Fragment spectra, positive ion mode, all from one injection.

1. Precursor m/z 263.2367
55.0546 / 22 "C4H7+", 57.0700 / 14 "C4H9+", 67.0543 / 94 "C5H7+ (loss of C13H24O)", 69.0698 / 20 "C5H9+ (loss of C13H22O)", 79.0541 / 28 "C6H7+ (loss of C12H24O)", 81.0697 / 100 "C6H9+ (loss of C12H22O)", 83.0852 / 14 "C6H11+ (loss of C12H20O)", 91.0541 / 21 "C7H7+ (loss of C11H24O)", 93.0697 / 28 "C7H9+ (loss of C11H22O)", 95.0854 / 91 "C7H11+ (loss of C11H20O)", 97.0646 / 11 "C6H9O+ (loss of C12H22)", 105.0695 / 12 "C8H9+ (loss of C10H22O)", 107.0853 / 10 "C8H11+ (loss of C10H20O)", 109.1011 / 41 "C8H13+ (loss of C10H18O)", 119.0853 / 13 "C9H11+ (loss of C9H20O)", 121.1009 / 13 "C9H13+ (loss of C9H18O)", 123.1163 / 16 "C9H15+ (loss of C9H16O)", 133.1005 / 18 "C10H13+ (loss of C8H18O)", 147.1168 / 9 "C11H15+ (loss of C7H16O)", 161.1323 / 12 "C12H17+ (loss of C6H14O)", 245.2263 / 23 "C18H29+ (loss of H2O)", 263.2364 / 37 "C18H31O+ (precursor)"
Result: Composition C18H31O+; not identified further. Class: Fatty Acyls. (p = 1.00). Energy setting: 27.5.

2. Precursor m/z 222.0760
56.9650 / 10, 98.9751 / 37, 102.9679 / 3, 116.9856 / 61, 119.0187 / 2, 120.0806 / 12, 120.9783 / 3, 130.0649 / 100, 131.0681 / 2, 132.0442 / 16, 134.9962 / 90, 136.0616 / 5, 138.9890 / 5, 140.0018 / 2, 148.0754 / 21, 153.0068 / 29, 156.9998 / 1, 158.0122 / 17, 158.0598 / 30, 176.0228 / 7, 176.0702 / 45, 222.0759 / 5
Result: Ion C11H12NO4+, likely [M+H]+ of C11H11NO4; structure open. Energy setting: 27.5.

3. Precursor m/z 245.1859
55.9346 / 2, 69.0698 / 18 "C5H9+ (loss of C7H16N2O3)", 72.9370 / 6, 79.0542 / 1, 81.0698 / 2, 86.0963 / 100 "C5H12N+ (loss of C7H13NO3)", 90.9474 / 7, 91.0541 / 16 "C7H7+ (loss of C5H18N2O3)", 98.9755 / 1, 102.9681 / 2, 108.9580 / 3, 116.9858 / 2, 120.9782 / 3, 131.9740 / 1, 132.1017 / 1, 138.9893 / 4, 147.0439 / 2, 149.9607 / 4, 167.9714 / 5, 172.9775 / 1, 190.9881 / 1, 245.1853 / 3 "C12H25N2O3+ (precursor)"
Result: Tentative composition C12H25N2O3+. This spectrum alone may not be enough to confirm it. (p = 0.72). Energy setting: 27.5.
Ranked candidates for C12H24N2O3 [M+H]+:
- Leucylleucine, CC(C)CC(N)C(=O)NC(CC(C)C)C(=O)O (0.13)
- something else (0.87)

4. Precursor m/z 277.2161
55.0545 / 24 "C4H7+", 67.0542 / 32 "C5H7+", 69.0699 / 19 "C5H9+", 79.0540 / 83 "C6H7+ (loss of C12H22O2)", 81.0696 / 30 "C6H9+ (loss of C12H20O2)", 83.0853 / 3, 91.0540 / 32 "C7H7+ (loss of C11H22O2)", 93.0697 / 100 "C7H9+ (loss of C11H20O2)", 95.0489 / 12 "C6H7O+ (loss of C12H22O)", 95.0853 / 20 "C7H11+ (loss of C11H18O2)", 105.0697 / 16 "C8H9+ (loss of C10H20O2)", 107.0853 / 44 "C8H11+ (loss of C10H18O2)", 109.0644 / 3, 109.1009 / 3, 117.0692 / 6 "C9H9+ (loss of C9H20O2)", 119.0850 / 12 "C9H11+ (loss of C9H18O2)", 121.1010 / 29 "C9H13+ (loss of C9H16O2)", 133.1008 / 7 "C10H13+ (loss of C8H16O2)", 135.0799 / 3, 135.1168 / 22 "C10H15+ (loss of C8H14O2)", 149.1323 / 8 "C11H17+ (loss of C7H12O2)", 277.2154 / 24 "C18H29O2+ (precursor)"
Result: Likely the lipid FA 18:3;O (C18H30O3, [M+H-H2O]+). (p = 0.71). Energy setting: 27.5.

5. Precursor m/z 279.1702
86.0962 / 5 "C5H12N+ (loss of C10H11NO3)", 89.0384 / 5 "C7H5+ (loss of C8H18N2O3)", 103.1227 / 2, 117.0332 / 29 "C8H5O+ (loss of C7H18N2O2)", 134.0359 / 2, 135.0437 / 2, 145.0282 / 94 "C9H5O2+ (loss of C6H18N2O)", 149.0231 / 8 "C8H5O3+ (loss of C7H18N2)", 149.0595 / 13 "C9H9O2+ (loss of C6H14N2O)", 163.0383 / 1, 177.0543 / 100 "C10H9O3+ feruloyl acylium", 279.1695 / 15 "C15H23N2O3+ (precursor)"
Result: Likely Feruloylcadaverine, COc1cc(C=CC(=O)NCCCCCN)ccc1O (C15H22N2O3, [M+H]+). Class: Cinnamic acids and derivatives. (p = 0.72). Energy setting: 27.5.
Ranked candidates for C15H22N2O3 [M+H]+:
- Feruloylcadaverine, COc1cc(C=CC(=O)NCCCCCN)ccc1O (0.72)
- something else (0.28)

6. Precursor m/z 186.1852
55.0544 / 1 "C4H7+ (loss of C7H17NO)", 56.9650 / 1, 57.0701 / 16 "C4H9+ (loss of C7H15NO)", 67.0541 / 1 "C5H7+ (loss of C6H17NO)", 71.0855 / 10 "C5H11+ (loss of C6H13NO)", 72.0443 / 6 "C3H6NO+ (loss of C8H18)", 81.0695 / 2 "C6H9+ (loss of C5H15NO)", 84.0442 / 3, 85.0284 / 4, 102.0912 / 5 "C5H12NO+ (loss of C6H12)", 104.9919 / 3, 114.0548 / 4, 116.1069 / 7 "C6H14NO+ (loss of C5H10)", 120.9789 / 1, 121.0162 / 2, 126.0547 / 3, 130.1225 / 2 "C7H16NO+ (loss of C4H8)", 137.9831 / 2, 138.9891 / 1, 139.0175 / 1, 181.0289 / 1, 186.1851 / 100 "C11H24NO+ (precursor)"
Result: Ion C11H24NO+, likely [M+H]+ of C11H23NO; structure open. (p = 0.87). Energy setting: 27.5.
Ranked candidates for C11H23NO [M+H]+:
- N,N-dimethylnonanamide, CCCCCCCCC(=O)N(C)C (0.43)
- something else (0.57)

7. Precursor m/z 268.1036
136.0615 / 100 "C5H6N5+ protonated adenine", 137.0455 / 1, 268.1034 / 4 "C10H14N5O4+ (precursor)"
Result: Likely Adenosine, Nc1ncnc2c1ncn2C1OC(CO)C(O)C1O (C10H13N5O4, [M+H]+). (p = 0.82). Energy setting: 27.5.
Ranked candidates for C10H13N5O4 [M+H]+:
- Adenosine, Nc1ncnc2c1ncn2C1OC(CO)C(O)C1O (0.82)
- something else (0.18)

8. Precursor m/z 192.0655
56.9650 / 7, 72.0805 / 2, 86.0963 / 2, 91.0539 / 1, 110.0710 / 2, 118.0648 / 3, 128.0493 / 9 "C9H6N+ (loss of CH2O2 + H2O)", 132.0442 / 7 "C8H6NO+ (loss of C2H4O2)", 132.9583 / 1, 135.0439 / 2, 146.0599 / 100 "C9H8NO+ (loss of CH2O2)", 150.9686 / 4, 160.0500 / 3, 163.0390 / 3, 174.0548 / 6 "C10H8NO2+ (loss of H2O)", 175.0949 / 1
Result: Likely (2-oxo-2,3-dihydro-1H-indol-3-yl)acetic acid, O=C(O)CC1C(O)=Nc2ccccc21 (C10H9NO3, [M+H]+). Class: Indoles and derivatives. (p = 0.75). Energy setting: 27.5.
Ranked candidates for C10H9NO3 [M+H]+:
- (2-oxo-2,3-dihydro-1H-indol-3-yl)acetic acid, O=C(O)CC1C(O)=Nc2ccccc21 (0.75)
- 4-hydroxy-1,2-dihydroquinoline-2-carboxylic acid, O=C(O)C1C=C(O)c2ccccc2N1 (0.03)
- something else (0.22)

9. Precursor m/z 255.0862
56.9650 / 2, 69.0701 / 2, 79.0540 / 5 "C6H7+ (loss of C6H8O6)", 81.0700 / 3, 89.0383 / 14 "C7H5+ (loss of C5H10O6)", 93.0699 / 2, 98.9752 / 3, 107.0488 / 6 "C7H7O+ (loss of C5H8O5)", 116.9857 / 4, 117.0333 / 17 "C8H5O+ (loss of C4H10O5)", 121.0280 / 4, 130.0654 / 2, 132.9583 / 2, 134.9962 / 3, 135.0438 / 44 "C8H7O2+ (loss of C4H8O4)", 145.0281 / 22 "C9H5O2+ (loss of C3H10O4)", 150.9685 / 9, 163.0386 / 100 "C9H7O3+ (loss of C3H8O3)", 177.0072 / 2, 191.9718 / 2, 192.0654 / 3, 209.9828 / 2
Result: Tentatively O=C(C=Cc1ccc(O)c(O)c1)OCC(O)CO (C12H14O6, [M+H]+). (p = 0.57). Energy setting: 27.5.
Ranked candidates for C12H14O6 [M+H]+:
- O=C(C=Cc1ccc(O)c(O)c1)OCC(O)CO (0.57)
- O=C(C=Cc1ccc(O)c(O)c1)OC(CO)CO (0.13)
- something else (0.30)

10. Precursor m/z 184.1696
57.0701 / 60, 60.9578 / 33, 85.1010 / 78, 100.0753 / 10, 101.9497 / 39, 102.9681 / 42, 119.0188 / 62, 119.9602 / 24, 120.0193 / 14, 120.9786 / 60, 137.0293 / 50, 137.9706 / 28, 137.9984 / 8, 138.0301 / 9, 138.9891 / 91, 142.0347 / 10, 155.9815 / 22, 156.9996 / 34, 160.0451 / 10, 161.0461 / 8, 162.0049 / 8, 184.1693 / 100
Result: Ion C11H22NO+, likely [M+H]+ of C11H21NO; structure open. Much of the strong signal is not assigned to this ion. Energy setting: 27.5.

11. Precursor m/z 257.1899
57.0337 / 19 "C3H5O+", 67.0544 / 27 "C5H7+ (loss of C13H18O)", 81.0699 / 26 "C6H9+ (loss of C12H16O)", 91.0540 / 17 "C7H7+ (loss of C11H18O)", 95.0854 / 19 "C7H11+ (loss of C11H14O)", 105.0698 / 19 "C8H9+ (loss of C10H16O)", 117.0698 / 57 "C9H9+ (loss of C9H16O)", 121.0071 / 24, 129.0696 / 46 "C10H9+ (loss of C8H16O)", 131.0852 / 54 "C10H11+ (loss of C8H14O)", 139.0179 / 100, 143.0852 / 31 "C11H11+ (loss of C7H14O)", 145.1010 / 74 "C11H13+ (loss of C7H12O)", 157.1013 / 31 "C12H13+ (loss of C6H12O)", 159.1167 / 75 "C12H15+ (loss of C6H10O)", 162.0337 / 38, 171.1168 / 18 "C13H15+ (loss of C5H10O)", 173.1322 / 23 "C13H17+ (loss of C5H8O)", 183.1168 / 18 "C14H15+ (loss of C4H10O)", 185.1320 / 87 "C14H17+ (loss of C4H8O)", 239.1787 / 24 "C18H23+ (loss of H2O)", 257.1891 / 60 "C18H25O+ (precursor)"
Result: Composition C18H25O+; not identified further. (p = 1.00). Energy setting: 27.5.

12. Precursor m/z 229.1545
58.0654 / 11 "C3H8N+ (loss of C8H13NO3)", 59.0730 / 2, 60.0809 / 12 "C3H10N+ protonated trimethylamine", 68.0494 / 1, 70.0651 / 72 "C4H8N+ pyrrolinium (proline/pyrrolidine immonium)", 96.0803 / 1, 98.0601 / 1, 114.0547 / 7 "C5H8NO2+ (loss of C6H13NO)", 114.0910 / 4 "C6H12NO+ (loss of C5H9NO2)", 116.0702 / 1, 124.0757 / 7 "C7H10NO+ (loss of C4H11NO2)", 142.0861 / 64 "C7H12NO2+ (loss of C4H9NO)", 170.0802 / 1, 229.1542 / 100 "C11H21N2O3+ (precursor)"
Result: Likely Tmap, CC(C(=O)N1CCCC1C(=O)[O-])[N+](C)(C)C (C11H21N2O3, [M]+). Class: Carboxylic acids and derivatives. (p = 0.70). Energy setting: 27.5.
Ranked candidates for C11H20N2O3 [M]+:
- Tmap, CC(C(=O)N1CCCC1C(=O)[O-])[N+](C)(C)C (0.70)
- something else (0.30)

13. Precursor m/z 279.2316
55.0181 / 5 "C3H3O+", 55.0546 / 28 "C4H7+", 57.0700 / 12 "C4H9+", 67.0543 / 87 "C5H7+", 69.0699 / 34 "C5H9+", 79.0541 / 31 "C6H7+", 81.0698 / 100 "C6H9+ (loss of C12H22O2)", 83.0491 / 8 "C5H7O+ (loss of C13H24O)", 83.0852 / 8 "C6H11+ (loss of C12H20O2)", 91.0542 / 8 "C7H7+ (loss of C11H24O2)", 93.0698 / 29 "C7H9+ (loss of C11H22O2)", 95.0854 / 75 "C7H11+ (loss of C11H20O2)", 97.0645 / 4 "C6H9O+ (loss of C12H22O)", 107.0856 / 16 "C8H11+ (loss of C10H20O2)", 109.1009 / 17 "C8H13+ (loss of C10H18O2)", 121.1009 / 11 "C9H13+ (loss of C9H18O2)", 123.1163 / 7 "C9H15+ (loss of C9H16O2)", 135.1166 / 5 "C10H15+ (loss of C8H16O2)", 149.0232 / 76, 172.9526 / 4, 261.2225 / 8, 279.2310 / 39 "C18H31O2+ (precursor)"
Result: A weak lead: FA 18:2;O, C18H32O3, [M+H-H2O]+. (p = 0.55). Energy setting: 27.5.

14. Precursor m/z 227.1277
55.0545 / 57 "C4H7+ (loss of C8H12O4)", 67.0543 / 49 "C5H7+ (loss of C7H12O4)", 69.0698 / 22 "C5H9+ (loss of C7H10O4)", 79.0542 / 61 "C6H7+ (loss of C6H12O4)", 81.0696 / 42 "C6H9+ (loss of C6H10O4)", 83.0853 / 29 "C6H11+ (loss of C6H8O4)", 91.0540 / 25 "C7H7+ (loss of C5H12O4)", 93.0697 / 98 "C7H9+ (loss of C5H10O4)", 95.0487 / 22 "C6H7O+ (loss of C6H12O3)", 95.0854 / 84 "C7H11+ (loss of C5H8O4)", 100.1119 / 76, 105.0695 / 21 "C8H9+ (loss of C4H10O4)", 107.0491 / 23 "C7H7O+ (loss of C5H12O3)", 107.0854 / 62 "C8H11+ (loss of C4H8O4)", 117.0694 / 24 "C9H9+ (loss of C3H10O4)", 119.0852 / 19 "C9H11+ (loss of C3H8O4)", 121.0162 / 16, 121.1006 / 21 "C9H13+ (loss of C3H6O4)", 135.1167 / 75 "C10H15+ (loss of C2H4O4)", 145.1008 / 46 "C11H13+ (loss of CH6O4)", 163.1115 / 80 "C11H15O+ (loss of CH2O2 + H2O)", 227.1272 / 100 "C12H19O4+ (precursor)"
Result: Ion C12H19O4+, likely [M+H]+ of C12H18O4; structure open. (p = 0.85). Energy setting: 27.5.

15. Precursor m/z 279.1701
56.9650 / 4, 57.0701 / 9 "C4H9+", 65.0386 / 2, 81.0697 / 2, 86.0963 / 58 "C5H12N+ (loss of C10H11NO3)", 91.0539 / 3, 93.0696 / 2, 98.9753 / 2, 103.0541 / 8 "C8H7+ (loss of C7H16N2O3)", 116.9857 / 2, 119.0488 / 4 "C8H7O+ (loss of C7H16N2O2)", 120.0806 / 100 "C8H10N+ (loss of C7H13NO3)", 121.0283 / 6 "C7H5O2+ (loss of C8H18N2O)", 134.9964 / 3, 147.0437 / 11 "C9H7O2+ (loss of C6H16N2O)", 149.0232 / 84 "C8H5O3+ (loss of C7H18N2)", 166.0866 / 4, 167.0334 / 2, 172.9523 / 2, 177.0540 / 2, 257.0321 / 2, 279.1702 / 6 "C15H23N2O3+ (precursor)"
Result: [M+H]+ of C15H22N2O3; a weak lead is H-Ile-Phe, CCC(C)C(N)C(=O)NC(Cc1ccccc1)C(=O)O or something close to it. Class: Carboxylic acids and derivatives. (p = 0.62). Energy setting: 27.5.
Ranked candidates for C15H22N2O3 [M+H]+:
- H-Leu-Phe-OH, CC(C)CC(N)C(=O)NC(Cc1ccccc1)C(=O)O (0.12)
- H-Phe-Leu-OH, CC(C)CC(NC(=O)C(N)Cc1ccccc1)C(=O)O (0.06)
- H-Ile-Phe, CCC(C)C(N)C(=O)NC(Cc1ccccc1)C(=O)O (0.05)
- Phenylalanylisoleucine, CCC(C)C(NC(=O)C(N)Cc1ccccc1)C(=O)O (0.03)
- something else (0.74)

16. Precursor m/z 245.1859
55.9346 / 3, 69.0698 / 2, 72.9370 / 11, 79.0542 / 3, 86.0963 / 100 "C5H12N+ (loss of C7H13NO3)", 90.9476 / 9, 91.0541 / 4, 93.0698 / 2, 98.9753 / 2, 102.9682 / 4, 108.9582 / 4, 120.9786 / 6, 132.1015 / 3, 133.1010 / 2, 138.9891 / 6, 147.0438 / 4, 149.9607 / 5, 157.0002 / 2, 167.9712 / 8, 172.9771 / 2, 190.9880 / 2, 245.1854 / 4 "C12H25N2O3+ (precursor)"
Result: Tentative composition C12H25N2O3+. This spectrum alone may not be enough to confirm it. (p = 0.71). Energy setting: 27.5.
Ranked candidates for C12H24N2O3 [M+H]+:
- Leucylleucine, CC(C)CC(N)C(=O)NC(CC(C)C)C(=O)O (0.13)
- something else (0.87)

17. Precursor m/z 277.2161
53.0389 / 4 "C4H5+", 55.0545 / 23 "C4H7+", 67.0544 / 28 "C5H7+", 69.0699 / 16 "C5H9+", 79.0540 / 72 "C6H7+ (loss of C12H22O2)", 81.0696 / 28 "C6H9+ (loss of C12H20O2)", 83.0854 / 5 "C6H11+ (loss of C12H18O2)", 91.0541 / 33 "C7H7+ (loss of C11H22O2)", 93.0698 / 100 "C7H9+ (loss of C11H20O2)", 95.0490 / 11 "C6H7O+ (loss of C12H22O)", 95.0855 / 18 "C7H11+ (loss of C11H18O2)", 105.0697 / 9 "C8H9+ (loss of C10H20O2)", 107.0854 / 37 "C8H11+ (loss of C10H18O2)", 109.1009 / 10 "C8H13+ (loss of C10H16O2)", 119.0854 / 9 "C9H11+ (loss of C9H18O2)", 121.1009 / 20 "C9H13+ (loss of C9H16O2)", 133.1009 / 3, 135.1168 / 23 "C10H15+ (loss of C8H14O2)", 149.1327 / 6 "C11H17+ (loss of C7H12O2)", 172.9523 / 3, 185.1324 / 2, 277.2155 / 29 "C18H29O2+ (precursor)"
Result: Likely the lipid FA 18:3;O (C18H30O3, [M+H-H2O]+). (p = 0.71). Energy setting: 27.5.

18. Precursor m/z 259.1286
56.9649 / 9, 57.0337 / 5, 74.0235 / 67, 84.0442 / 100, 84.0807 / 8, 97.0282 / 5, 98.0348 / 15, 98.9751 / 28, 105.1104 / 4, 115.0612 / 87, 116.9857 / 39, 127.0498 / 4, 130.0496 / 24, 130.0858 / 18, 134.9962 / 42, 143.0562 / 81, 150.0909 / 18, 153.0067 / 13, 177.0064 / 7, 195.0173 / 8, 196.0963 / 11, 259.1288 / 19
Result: Ion C11H19N2O5+, likely [M+H]+ of C11H18N2O5; structure open. Energy setting: 27.5.

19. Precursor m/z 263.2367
55.0544 / 22 "C4H7+", 57.0700 / 10 "C4H9+", 67.0543 / 82 "C5H7+ (loss of C13H24O)", 69.0698 / 9 "C5H9+ (loss of C13H22O)", 79.0541 / 32 "C6H7+ (loss of C12H24O)", 81.0698 / 100 "C6H9+ (loss of C12H22O)", 83.0851 / 10 "C6H11+ (loss of C12H20O)", 91.0540 / 11 "C7H7+ (loss of C11H24O)", 93.0700 / 39 "C7H9+ (loss of C11H22O)", 95.0853 / 79 "C7H11+ (loss of C11H20O)", 104.9923 / 11, 105.0695 / 20 "C8H9+ (loss of C10H22O)", 107.0853 / 10 "C8H11+ (loss of C10H20O)", 109.1011 / 24 "C8H13+ (loss of C10H18O)", 119.0852 / 19 "C9H11+ (loss of C9H20O)", 121.1006 / 20 "C9H13+ (loss of C9H18O)", 123.1163 / 8 "C9H15+ (loss of C9H16O)", 135.1164 / 8 "C10H15+ (loss of C8H16O)", 147.1167 / 12 "C11H15+ (loss of C7H16O)", 198.9876 / 8, 245.2252 / 19 "C18H29+ (loss of H2O)", 263.2362 / 40 "C18H31O+ (precursor)"
Result: Composition C18H31O+; not identified further. Class: Fatty Acyls. (p = 1.00). Energy setting: 27.5.

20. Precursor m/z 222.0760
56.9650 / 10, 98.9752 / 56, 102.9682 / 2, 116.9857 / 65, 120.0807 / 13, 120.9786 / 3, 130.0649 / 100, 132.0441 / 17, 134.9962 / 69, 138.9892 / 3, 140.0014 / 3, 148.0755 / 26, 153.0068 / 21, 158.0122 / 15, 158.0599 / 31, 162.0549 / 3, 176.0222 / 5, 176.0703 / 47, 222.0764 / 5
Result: Ion C11H12NO4+, likely [M+H]+ of C11H11NO4; structure open. Energy setting: 27.5.

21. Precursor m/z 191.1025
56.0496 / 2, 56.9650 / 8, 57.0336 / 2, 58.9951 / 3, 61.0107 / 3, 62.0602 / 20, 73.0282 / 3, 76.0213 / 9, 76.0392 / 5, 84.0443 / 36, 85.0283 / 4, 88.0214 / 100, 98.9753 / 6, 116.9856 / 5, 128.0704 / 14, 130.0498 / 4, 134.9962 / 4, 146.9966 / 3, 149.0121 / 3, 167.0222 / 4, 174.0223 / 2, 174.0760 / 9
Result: Ion C7H15N2O4+, likely [M+H]+ of C7H14N2O4; structure open. Much of the strong signal is not assigned to this ion. Energy setting: 27.5.

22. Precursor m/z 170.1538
53.0024 / 9 "C3HO+ (loss of C7H19N)", 55.0545 / 3, 55.9347 / 2, 56.9650 / 1, 57.0701 / 49 "C4H9+ (loss of C6H11NO)", 69.0696 / 2, 72.0442 / 12 "C3H6NO+ (loss of C7H14)", 83.0854 / 3, 84.0442 / 24 "C4H6NO+ (loss of C6H14)", 85.1010 / 100 "C6H13+ (loss of C4H7NO)", 88.9682 / 2, 89.0705 / 6, 92.1024 / 2, 93.0571 / 2, 128.1066 / 2, 128.9501 / 3, 130.0497 / 8, 134.0603 / 2, 146.9612 / 9, 152.0702 / 1, 163.0386 / 3, 170.1537 / 16 "C10H20NO+ (precursor)"
Result: Ion C10H20NO+, likely [M+H]+ of C10H19NO; structure open. (p = 0.84). Energy setting: 27.5.

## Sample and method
Study organism: Zea mays
Instrument: Q Exactive
Dataset: Reference metabolome of Zea mays, several tissues, redundant spectra removed
